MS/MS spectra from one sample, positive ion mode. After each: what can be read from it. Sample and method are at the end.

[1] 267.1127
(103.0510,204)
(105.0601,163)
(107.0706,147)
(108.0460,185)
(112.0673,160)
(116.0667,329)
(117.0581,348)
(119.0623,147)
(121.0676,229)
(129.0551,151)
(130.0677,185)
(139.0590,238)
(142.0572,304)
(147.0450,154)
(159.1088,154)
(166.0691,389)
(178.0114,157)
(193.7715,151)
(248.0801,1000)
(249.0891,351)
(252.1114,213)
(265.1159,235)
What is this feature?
Fragments with one fitting formula: 107.0706 C4H11O3+. tR 9.0 min.

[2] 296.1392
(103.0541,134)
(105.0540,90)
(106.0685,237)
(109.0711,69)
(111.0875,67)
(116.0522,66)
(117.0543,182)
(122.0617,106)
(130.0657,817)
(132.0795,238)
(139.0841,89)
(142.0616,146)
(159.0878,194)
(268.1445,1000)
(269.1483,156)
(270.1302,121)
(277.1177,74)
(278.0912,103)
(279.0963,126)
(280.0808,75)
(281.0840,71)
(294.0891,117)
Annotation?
Fragments with one fitting formula: 132.0795 C9H10N+, 103.0541 C8H7+. tR 9.0 min.

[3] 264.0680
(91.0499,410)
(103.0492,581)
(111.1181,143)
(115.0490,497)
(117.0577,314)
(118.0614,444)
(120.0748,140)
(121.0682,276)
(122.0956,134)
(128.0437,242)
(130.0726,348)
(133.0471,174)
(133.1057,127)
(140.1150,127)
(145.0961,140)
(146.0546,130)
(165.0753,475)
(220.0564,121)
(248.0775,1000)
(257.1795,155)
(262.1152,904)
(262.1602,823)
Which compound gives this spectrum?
Fragments with one fitting formula: 122.0956 C8H12N+, 115.0490 C4H7N2O2+, 103.0492 C3H7N2O2+. tR 9.1 min.

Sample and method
Organism or sample type: Paracoccus homiensis
Acquired on: micrOTOF-Q II
Insecticidal activity class: C
Medium: A1 liquid medium
Extract: ethyl acetate
Method: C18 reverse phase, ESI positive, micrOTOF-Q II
Material: bacterial culture extract
Study: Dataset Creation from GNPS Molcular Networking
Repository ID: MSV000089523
